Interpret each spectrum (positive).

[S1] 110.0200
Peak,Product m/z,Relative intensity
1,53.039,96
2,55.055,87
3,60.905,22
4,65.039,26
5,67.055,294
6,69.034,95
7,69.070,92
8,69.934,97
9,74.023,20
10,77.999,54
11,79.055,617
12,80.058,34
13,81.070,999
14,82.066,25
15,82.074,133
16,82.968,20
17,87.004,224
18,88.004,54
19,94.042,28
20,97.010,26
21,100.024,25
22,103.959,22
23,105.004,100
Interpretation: Probably not a sample metabolite as such: magnesium adduct ion, MgC2H4N3O+. This scan alone may not settle the call. Estimated probability 0.89. It comes off at 2.3 min.

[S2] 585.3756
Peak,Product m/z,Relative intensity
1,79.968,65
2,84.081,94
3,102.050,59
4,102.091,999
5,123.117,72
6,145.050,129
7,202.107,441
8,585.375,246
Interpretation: Best ion formula, uncertain: C30H53N2O9+. Estimated probability 0.69. It comes off at 2.3 min.
Candidates for C30H52N2O9 [M+H]+, with the chance of each: 0.10 CC1(C)CC(OC(=O)CCC(=O)OC2CC(C)(C)N(CCOC(=O)CCC(=O)O)C(C)(C)C2)CC(C)(C)N1CCO (in silico) | 0.90 something else
Annotated peaks: 585.375 = C30H53N2O9+ precursor | 202.107 = C9H16NO4+ | 145.050 = C6H9O4+ | 123.117 = C9H15+ | 102.091 = C5H12NO+ | 84.081 = C5H10N+

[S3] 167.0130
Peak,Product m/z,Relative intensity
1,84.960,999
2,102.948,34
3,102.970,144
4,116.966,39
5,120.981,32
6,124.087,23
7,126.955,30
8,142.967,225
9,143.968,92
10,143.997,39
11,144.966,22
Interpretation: Likely inorganic or metal-containing ion. Estimated probability 0.80. It comes off at 2.3 min.

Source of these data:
Instrument: Q Exactive
Run details: run type: blank
Data set: ABX 3D Mouse Plates 22-28
Keywords: 3DMouse
